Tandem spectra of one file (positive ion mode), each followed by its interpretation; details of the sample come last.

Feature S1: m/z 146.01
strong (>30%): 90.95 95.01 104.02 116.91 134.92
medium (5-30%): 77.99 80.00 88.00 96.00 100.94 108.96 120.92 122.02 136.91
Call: Reads as inorganic or metal-containing ion. This scan alone may not settle the call. Estimated probability 0.73. Eluted at 505 s.

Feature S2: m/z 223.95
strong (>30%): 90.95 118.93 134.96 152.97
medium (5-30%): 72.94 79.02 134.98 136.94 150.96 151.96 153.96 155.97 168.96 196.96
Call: Reads as inorganic or metal-containing ion. This scan alone may not settle the call. Estimated probability 0.78. Eluted at 487 s.

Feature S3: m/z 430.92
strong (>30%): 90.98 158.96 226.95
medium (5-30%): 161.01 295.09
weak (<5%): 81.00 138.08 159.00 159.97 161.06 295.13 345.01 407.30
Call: Reads as inorganic or metal-containing ion. Estimated probability 0.80. Eluted at 454 s.

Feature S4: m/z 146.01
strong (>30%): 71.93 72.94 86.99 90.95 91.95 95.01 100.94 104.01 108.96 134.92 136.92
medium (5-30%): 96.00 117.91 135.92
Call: Reads as inorganic or metal-containing ion. This scan alone may not settle the call. Estimated probability 0.69. Eluted at 494 s.

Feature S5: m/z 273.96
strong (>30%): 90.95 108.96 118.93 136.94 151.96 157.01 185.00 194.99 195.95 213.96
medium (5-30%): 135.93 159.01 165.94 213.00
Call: Reads as inorganic or metal-containing ion. This scan alone may not settle the call. Estimated probability 0.61. Eluted at 492 s.

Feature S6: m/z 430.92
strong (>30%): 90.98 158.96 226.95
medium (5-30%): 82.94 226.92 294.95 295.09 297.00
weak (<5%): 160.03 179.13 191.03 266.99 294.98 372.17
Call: Reads as inorganic or metal-containing ion. Estimated probability 0.80. Eluted at 452 s.

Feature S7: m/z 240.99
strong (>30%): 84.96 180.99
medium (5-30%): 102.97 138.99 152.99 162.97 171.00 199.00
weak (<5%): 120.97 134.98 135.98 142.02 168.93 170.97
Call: Reads as inorganic or metal-containing ion. Estimated probability 0.80. Eluted at 508 s.

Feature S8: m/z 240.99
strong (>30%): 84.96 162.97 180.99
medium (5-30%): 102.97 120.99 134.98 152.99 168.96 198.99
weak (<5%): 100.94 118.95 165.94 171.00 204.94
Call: Reads as inorganic or metal-containing ion. Estimated probability 0.80. Eluted at 491 s.

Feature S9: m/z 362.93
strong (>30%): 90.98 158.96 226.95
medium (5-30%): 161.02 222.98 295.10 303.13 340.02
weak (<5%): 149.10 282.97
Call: Reads as inorganic or metal-containing ion. Estimated probability 0.80. Eluted at 457 s.

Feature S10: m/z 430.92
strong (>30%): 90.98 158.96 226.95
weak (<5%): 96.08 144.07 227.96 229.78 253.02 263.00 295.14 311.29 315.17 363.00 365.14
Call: Reads as inorganic or metal-containing ion. Estimated probability 0.80. Eluted at 465 s.

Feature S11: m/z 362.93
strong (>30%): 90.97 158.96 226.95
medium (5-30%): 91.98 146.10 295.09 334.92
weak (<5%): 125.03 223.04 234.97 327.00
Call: Probably not a sample metabolite as such: salt cluster ion, C2H9O10SNa6+. Estimated probability 0.97. Eluted at 455 s.

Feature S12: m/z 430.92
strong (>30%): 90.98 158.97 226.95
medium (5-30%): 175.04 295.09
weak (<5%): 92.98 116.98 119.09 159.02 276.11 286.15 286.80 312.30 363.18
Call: Reads as inorganic or metal-containing ion. Estimated probability 0.80. Eluted at 455 s.

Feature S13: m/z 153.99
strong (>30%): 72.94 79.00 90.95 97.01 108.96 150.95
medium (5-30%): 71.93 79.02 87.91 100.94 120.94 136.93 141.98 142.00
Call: Reads as inorganic or metal-containing ion. Estimated probability 0.80. Eluted at 480 s.

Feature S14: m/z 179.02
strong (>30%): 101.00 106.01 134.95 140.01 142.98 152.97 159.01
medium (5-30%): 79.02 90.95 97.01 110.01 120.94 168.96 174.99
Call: Composition C4H12NaO2S2+; not identified further. This ion alone may not settle the call. Eluted at 503 s.

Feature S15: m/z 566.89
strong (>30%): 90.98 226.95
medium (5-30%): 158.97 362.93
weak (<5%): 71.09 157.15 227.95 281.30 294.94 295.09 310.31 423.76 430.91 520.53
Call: Reads as inorganic or metal-containing ion. Estimated probability 0.80. Eluted at 464 s.

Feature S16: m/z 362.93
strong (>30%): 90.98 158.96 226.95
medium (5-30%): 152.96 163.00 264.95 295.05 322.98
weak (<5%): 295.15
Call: Probably not a sample metabolite as such: salt cluster ion, C2H9O10SNa6+. Estimated probability 0.97. Eluted at 458 s.

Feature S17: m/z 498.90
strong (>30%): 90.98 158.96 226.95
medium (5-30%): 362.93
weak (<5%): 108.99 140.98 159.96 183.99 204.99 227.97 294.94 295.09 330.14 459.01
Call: Probably not a sample metabolite as such: salt cluster ion, C7H3O10F6Na6+. Estimated probability 0.96. Eluted at 463 s.

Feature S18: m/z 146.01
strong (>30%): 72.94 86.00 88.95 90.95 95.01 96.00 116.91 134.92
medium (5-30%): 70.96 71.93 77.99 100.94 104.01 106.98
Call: Reads as inorganic or metal-containing ion. This scan alone may not settle the call. Estimated probability 0.66. Eluted at 493 s.

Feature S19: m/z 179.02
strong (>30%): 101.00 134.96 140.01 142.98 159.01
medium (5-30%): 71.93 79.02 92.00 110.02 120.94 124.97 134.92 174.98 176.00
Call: Ion formula probably C4H12NaO2S2+. This ion alone may not settle the call. Eluted at 504 s.

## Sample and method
Mass spectrometer: Maxis II HD Bruker q-TOF
Run type: blank
Project: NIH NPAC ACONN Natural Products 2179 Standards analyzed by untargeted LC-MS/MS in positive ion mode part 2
